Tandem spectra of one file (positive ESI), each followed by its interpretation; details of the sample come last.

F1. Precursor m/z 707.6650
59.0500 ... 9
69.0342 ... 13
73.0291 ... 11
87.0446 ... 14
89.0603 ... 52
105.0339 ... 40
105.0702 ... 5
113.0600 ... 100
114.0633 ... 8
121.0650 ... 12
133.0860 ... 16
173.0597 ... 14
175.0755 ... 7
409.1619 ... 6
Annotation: By mass alone: 121.0650 C8H9O+, 113.0600 C6H9O2+, 105.0702 C8H9+, 89.0603 C4H9O2+, 87.0446 C4H7O2+, 73.0291 C3H5O2+, 69.0342 C4H5O+, 59.0500 C3H7O+. Commonly read as 89.0603 (polyethylene glycol unit), though other structures fit. Elutes at 1200 s.

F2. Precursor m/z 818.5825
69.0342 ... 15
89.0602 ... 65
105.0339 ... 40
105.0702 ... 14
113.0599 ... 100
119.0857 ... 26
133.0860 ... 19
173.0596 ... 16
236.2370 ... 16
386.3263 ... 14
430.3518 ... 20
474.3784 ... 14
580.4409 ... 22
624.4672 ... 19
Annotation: By mass alone: 119.0857 C9H11+, 113.0599 C6H9O2+, 105.0702 C8H9+, 89.0602 C4H9O2+, 69.0342 C4H5O+. Commonly read as 89.0602 (polyethylene glycol unit), though other structures fit. Elutes at 1200 s.

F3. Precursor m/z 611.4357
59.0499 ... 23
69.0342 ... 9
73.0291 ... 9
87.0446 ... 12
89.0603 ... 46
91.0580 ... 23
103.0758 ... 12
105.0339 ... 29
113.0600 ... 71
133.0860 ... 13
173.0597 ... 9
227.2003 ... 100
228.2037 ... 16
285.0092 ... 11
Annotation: By mass alone: 113.0600 C6H9O2+, 103.0758 C5H11O2+, 89.0603 C4H9O2+, 87.0446 C4H7O2+, 73.0291 C3H5O2+, 69.0342 C4H5O+, 59.0499 C3H7O+. Commonly read as 89.0603 (polyethylene glycol unit), though other structures fit. Elutes at 1200 s.

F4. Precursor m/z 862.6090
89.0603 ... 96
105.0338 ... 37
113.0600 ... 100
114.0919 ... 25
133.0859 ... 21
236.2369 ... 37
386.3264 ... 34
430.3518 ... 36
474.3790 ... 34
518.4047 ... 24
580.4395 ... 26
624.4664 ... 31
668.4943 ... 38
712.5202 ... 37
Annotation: By mass alone: 114.0919 C6H12NO+, 113.0600 C6H9O2+, 89.0603 C4H9O2+. Commonly read as 89.0603 (polyethylene glycol unit), though other structures fit. Elutes at 1201 s.

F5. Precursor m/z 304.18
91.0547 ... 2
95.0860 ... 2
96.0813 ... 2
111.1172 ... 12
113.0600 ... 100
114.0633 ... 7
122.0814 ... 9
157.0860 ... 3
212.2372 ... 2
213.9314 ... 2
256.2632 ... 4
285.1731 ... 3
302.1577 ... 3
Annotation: By mass alone: 113.0600 C6H9O2+, 111.1172 C8H15+. Elutes at 1201 s.

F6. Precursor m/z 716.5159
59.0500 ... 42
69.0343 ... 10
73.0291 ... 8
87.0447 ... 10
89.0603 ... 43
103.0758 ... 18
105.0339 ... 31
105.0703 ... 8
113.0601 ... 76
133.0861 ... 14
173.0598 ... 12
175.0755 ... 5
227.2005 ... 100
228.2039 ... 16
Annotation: By mass alone: 133.0861 C6H13O3+, 113.0601 C6H9O2+, 105.0703 C8H9+, 103.0758 C5H11O2+, 89.0603 C4H9O2+, 87.0447 C4H7O2+, 73.0291 C3H5O2+, 69.0343 C4H5O+, 59.0500 C3H7O+. Commonly read as 89.0603 (polyethylene glycol unit), though other structures fit. Elutes at 1201 s.

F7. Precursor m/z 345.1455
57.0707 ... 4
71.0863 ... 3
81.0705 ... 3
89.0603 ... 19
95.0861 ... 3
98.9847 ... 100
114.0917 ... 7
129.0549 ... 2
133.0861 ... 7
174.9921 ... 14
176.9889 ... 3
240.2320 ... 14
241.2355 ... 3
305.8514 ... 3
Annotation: By mass alone: 133.0861 C6H13O3+, 114.0917 C6H12NO+, 89.0603 C4H9O2+. Commonly read as 89.0603 (polyethylene glycol unit), though other structures fit. Elutes at 1201 s.

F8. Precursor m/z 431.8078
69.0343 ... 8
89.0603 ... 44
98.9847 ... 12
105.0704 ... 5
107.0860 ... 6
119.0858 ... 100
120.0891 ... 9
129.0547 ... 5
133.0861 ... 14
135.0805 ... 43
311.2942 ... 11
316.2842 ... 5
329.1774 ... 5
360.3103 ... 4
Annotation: By mass alone: 119.0858 C9H11+, 107.0860 C8H11+, 105.0704 C8H9+, 89.0603 C4H9O2+, 69.0343 C4H5O+. Commonly read as 89.0603 (polyethylene glycol unit), though other structures fit. Elutes at 1202 s.

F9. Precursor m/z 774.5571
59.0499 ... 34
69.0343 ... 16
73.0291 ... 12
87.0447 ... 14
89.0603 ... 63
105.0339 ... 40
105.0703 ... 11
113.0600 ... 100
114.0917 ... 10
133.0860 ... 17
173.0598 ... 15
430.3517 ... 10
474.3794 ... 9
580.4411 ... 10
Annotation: By mass alone: 114.0917 C6H12NO+, 113.0600 C6H9O2+, 105.0703 C8H9+, 89.0603 C4H9O2+, 87.0447 C4H7O2+, 73.0291 C3H5O2+, 69.0343 C4H5O+, 59.0499 C3H7O+. Commonly read as 89.0603 (polyethylene glycol unit), though other structures fit. Elutes at 1202 s.

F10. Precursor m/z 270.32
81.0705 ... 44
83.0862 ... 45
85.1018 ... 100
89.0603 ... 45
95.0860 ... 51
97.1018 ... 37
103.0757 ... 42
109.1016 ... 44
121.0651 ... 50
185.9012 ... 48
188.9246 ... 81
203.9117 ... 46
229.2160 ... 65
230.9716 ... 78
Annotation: Not annotated. Elutes at 1202 s.

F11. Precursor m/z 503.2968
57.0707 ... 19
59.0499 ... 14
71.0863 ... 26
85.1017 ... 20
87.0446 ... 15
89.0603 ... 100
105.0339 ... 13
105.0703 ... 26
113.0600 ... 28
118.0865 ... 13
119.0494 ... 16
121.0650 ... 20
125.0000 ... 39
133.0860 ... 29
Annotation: By mass alone: 121.0650 C8H9O+, 118.0865 C5H12NO2+, 113.0600 C6H9O2+, 105.0703 C8H9+, 89.0603 C4H9O2+, 87.0446 C4H7O2+, 85.1017 C6H13+, 71.0863 C5H11+, 59.0499 C3H7O+, 57.0707 C4H9+. Commonly read as 89.0603 (polyethylene glycol unit), though other structures fit. Elutes at 1202 s.

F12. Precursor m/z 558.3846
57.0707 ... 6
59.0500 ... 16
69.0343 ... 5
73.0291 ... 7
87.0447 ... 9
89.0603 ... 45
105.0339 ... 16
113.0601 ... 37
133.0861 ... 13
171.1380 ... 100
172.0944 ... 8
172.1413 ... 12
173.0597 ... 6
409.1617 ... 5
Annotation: By mass alone: 133.0861 C6H13O3+, 113.0601 C6H9O2+, 89.0603 C4H9O2+, 87.0447 C4H7O2+, 73.0291 C3H5O2+, 69.0343 C4H5O+, 59.0500 C3H7O+, 57.0707 C4H9+. Commonly read as 89.0603 (polyethylene glycol unit), though other structures fit. Elutes at 1202 s.

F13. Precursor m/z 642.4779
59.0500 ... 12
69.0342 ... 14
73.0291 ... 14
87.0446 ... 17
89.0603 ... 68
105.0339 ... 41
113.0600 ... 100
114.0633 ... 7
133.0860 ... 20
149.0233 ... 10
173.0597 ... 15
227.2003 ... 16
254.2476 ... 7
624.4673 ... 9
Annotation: By mass alone: 113.0600 C6H9O2+, 89.0603 C4H9O2+, 87.0446 C4H7O2+, 73.0291 C3H5O2+, 69.0342 C4H5O+, 59.0500 C3H7O+. Commonly read as 89.0603 (polyethylene glycol unit), though other structures fit. Elutes at 1203 s.

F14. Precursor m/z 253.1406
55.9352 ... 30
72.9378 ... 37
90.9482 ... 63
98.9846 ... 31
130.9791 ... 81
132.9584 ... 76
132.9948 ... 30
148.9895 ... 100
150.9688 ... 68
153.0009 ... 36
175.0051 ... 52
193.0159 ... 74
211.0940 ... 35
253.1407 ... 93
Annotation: Not annotated. Elutes at 1203 s.

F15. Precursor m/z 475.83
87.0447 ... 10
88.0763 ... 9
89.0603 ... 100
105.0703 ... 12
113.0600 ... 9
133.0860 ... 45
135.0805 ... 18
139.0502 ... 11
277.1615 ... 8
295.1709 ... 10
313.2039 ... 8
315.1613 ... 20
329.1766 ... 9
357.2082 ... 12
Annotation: By mass alone: 139.0502 C6H7N2O2+, 113.0600 C6H9O2+, 105.0703 C8H9+, 89.0603 C4H9O2+, 88.0763 C4H10NO+, 87.0447 C4H7O2+. Commonly read as 89.0603 (polyethylene glycol unit), though other structures fit. Elutes at 1203 s.

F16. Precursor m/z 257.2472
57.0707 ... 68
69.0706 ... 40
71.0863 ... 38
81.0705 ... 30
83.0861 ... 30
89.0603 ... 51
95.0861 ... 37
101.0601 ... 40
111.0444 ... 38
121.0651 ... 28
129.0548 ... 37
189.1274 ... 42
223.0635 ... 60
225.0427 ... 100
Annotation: By mass alone: 101.0601 C5H9O2+, 89.0603 C4H9O2+, 83.0861 C6H11+, 71.0863 C5H11+, 69.0706 C5H9+, 57.0707 C4H9+. Commonly read as 89.0603 (polyethylene glycol unit), though other structures fit. Elutes at 1205 s.

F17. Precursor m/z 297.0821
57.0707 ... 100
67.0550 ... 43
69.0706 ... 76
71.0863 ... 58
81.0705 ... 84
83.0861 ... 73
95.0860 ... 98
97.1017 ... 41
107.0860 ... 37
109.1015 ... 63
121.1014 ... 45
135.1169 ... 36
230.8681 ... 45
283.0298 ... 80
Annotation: By mass alone: 95.0860 C7H11+, 83.0861 C6H11+, 81.0705 C6H9+, 71.0863 C5H11+, 69.0706 C5H9+, 67.0550 C5H7+, 57.0707 C4H9+. Elutes at 1205 s.

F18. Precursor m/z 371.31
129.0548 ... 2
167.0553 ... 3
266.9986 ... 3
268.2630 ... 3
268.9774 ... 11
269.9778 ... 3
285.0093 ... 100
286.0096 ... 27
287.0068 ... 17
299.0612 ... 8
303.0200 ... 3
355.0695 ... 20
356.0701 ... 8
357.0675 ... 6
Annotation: Likely siloxane background ion. Estimated probability 0.95. Elutes at 1205 s.

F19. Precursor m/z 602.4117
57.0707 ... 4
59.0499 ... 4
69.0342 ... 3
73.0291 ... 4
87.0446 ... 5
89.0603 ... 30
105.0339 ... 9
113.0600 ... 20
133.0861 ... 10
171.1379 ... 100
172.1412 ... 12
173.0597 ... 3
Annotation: By mass alone: 133.0861 C6H13O3+, 113.0600 C6H9O2+, 89.0603 C4H9O2+. Commonly read as 89.0603 (polyethylene glycol unit), though other structures fit. Elutes at 1206 s.

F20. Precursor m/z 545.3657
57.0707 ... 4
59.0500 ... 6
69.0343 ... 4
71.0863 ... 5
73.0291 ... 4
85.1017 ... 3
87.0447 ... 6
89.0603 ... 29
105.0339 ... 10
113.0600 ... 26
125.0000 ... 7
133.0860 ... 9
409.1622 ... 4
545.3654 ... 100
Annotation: By mass alone: 113.0600 C6H9O2+, 89.0603 C4H9O2+, 87.0447 C4H7O2+, 85.1017 C6H13+, 73.0291 C3H5O2+, 71.0863 C5H11+, 69.0343 C4H5O+, 59.0500 C3H7O+, 57.0707 C4H9+. Commonly read as 89.0603 (polyethylene glycol unit), though other structures fit. Elutes at 1207 s.

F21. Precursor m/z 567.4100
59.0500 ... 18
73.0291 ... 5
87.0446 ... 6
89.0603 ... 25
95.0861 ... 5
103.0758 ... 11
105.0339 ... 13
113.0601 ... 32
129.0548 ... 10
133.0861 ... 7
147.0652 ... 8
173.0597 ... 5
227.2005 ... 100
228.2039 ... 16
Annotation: By mass alone: 129.0548 C6H9O3+, 113.0601 C6H9O2+, 103.0758 C5H11O2+, 95.0861 C7H11+, 89.0603 C4H9O2+, 87.0446 C4H7O2+, 73.0291 C3H5O2+, 59.0500 C3H7O+. Commonly read as 89.0603 (polyethylene glycol unit), though other structures fit. Elutes at 1208 s.

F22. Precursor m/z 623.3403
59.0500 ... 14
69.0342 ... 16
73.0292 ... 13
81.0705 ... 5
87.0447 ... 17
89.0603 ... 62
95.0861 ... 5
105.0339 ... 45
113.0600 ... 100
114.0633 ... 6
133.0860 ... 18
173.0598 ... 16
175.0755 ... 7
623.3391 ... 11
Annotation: By mass alone: 113.0600 C6H9O2+, 89.0603 C4H9O2+, 87.0447 C4H7O2+, 81.0705 C6H9+, 73.0292 C3H5O2+, 69.0342 C4H5O+, 59.0500 C3H7O+. Commonly read as 89.0603 (polyethylene glycol unit), though other structures fit. Elutes at 1208 s.

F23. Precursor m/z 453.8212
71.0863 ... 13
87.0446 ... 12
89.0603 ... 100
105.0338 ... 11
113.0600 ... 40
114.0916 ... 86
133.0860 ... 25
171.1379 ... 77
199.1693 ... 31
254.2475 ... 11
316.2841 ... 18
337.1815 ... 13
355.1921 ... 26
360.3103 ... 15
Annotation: By mass alone: 114.0916 C6H12NO+, 113.0600 C6H9O2+, 89.0603 C4H9O2+, 87.0446 C4H7O2+, 71.0863 C5H11+. Commonly read as 89.0603 (polyethylene glycol unit), though other structures fit. Elutes at 1208 s.

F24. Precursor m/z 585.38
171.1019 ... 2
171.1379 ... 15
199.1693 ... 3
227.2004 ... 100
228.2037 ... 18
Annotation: Not annotated. Elutes at 1209 s.

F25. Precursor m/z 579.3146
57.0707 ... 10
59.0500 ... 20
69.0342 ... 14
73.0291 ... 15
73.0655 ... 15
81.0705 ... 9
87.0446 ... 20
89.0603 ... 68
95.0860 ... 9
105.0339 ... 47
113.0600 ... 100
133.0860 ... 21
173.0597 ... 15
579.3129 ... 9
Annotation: By mass alone: 113.0600 C6H9O2+, 95.0860 C7H11+, 89.0603 C4H9O2+, 87.0446 C4H7O2+, 81.0705 C6H9+, 73.0655 C4H9O+, 73.0291 C3H5O2+, 69.0342 C4H5O+, 59.0500 C3H7O+, 57.0707 C4H9+. Commonly read as 89.0603 (polyethylene glycol unit), though other structures fit. Elutes at 1210 s.

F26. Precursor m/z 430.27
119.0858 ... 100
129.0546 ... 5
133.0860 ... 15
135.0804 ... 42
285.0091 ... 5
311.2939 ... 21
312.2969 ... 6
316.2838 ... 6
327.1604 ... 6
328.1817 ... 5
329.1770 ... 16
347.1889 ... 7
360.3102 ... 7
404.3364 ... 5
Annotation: By mass alone: 119.0858 C9H11+. Elutes at 1210 s.

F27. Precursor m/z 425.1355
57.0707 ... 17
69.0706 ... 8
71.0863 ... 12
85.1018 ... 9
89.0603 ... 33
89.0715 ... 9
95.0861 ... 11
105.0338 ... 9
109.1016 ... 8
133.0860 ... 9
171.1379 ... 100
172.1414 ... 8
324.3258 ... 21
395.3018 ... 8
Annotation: By mass alone: 109.1016 C8H13+, 95.0861 C7H11+, 89.0715 C3H9N2O+, 89.0603 C4H9O2+, 85.1018 C6H13+, 71.0863 C5H11+, 69.0706 C5H9+, 57.0707 C4H9+. Commonly read as 89.0603 (polyethylene glycol unit), though other structures fit. Elutes at 1211 s.

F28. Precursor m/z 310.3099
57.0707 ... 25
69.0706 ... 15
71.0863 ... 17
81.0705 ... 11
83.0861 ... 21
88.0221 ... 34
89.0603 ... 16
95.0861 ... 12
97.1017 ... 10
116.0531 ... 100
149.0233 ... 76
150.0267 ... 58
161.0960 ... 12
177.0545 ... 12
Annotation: By mass alone: 97.1017 C7H13+, 95.0861 C7H11+, 89.0603 C4H9O2+, 83.0861 C6H11+, 81.0705 C6H9+, 71.0863 C5H11+, 69.0706 C5H9+. Commonly read as 89.0603 (polyethylene glycol unit), though other structures fit. Elutes at 1211 s.

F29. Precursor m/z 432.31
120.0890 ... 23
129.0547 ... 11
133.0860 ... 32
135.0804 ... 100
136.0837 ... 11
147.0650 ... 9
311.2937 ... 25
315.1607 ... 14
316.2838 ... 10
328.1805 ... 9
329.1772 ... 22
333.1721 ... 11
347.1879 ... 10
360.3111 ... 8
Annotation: Unknown. Elutes at 1213 s.

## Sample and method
Organism: Theonella swinhoei
MS platform: Q Exactive
Preparation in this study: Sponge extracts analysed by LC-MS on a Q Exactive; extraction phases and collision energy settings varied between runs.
Data set: Theonella swinhoei (white chemotype)
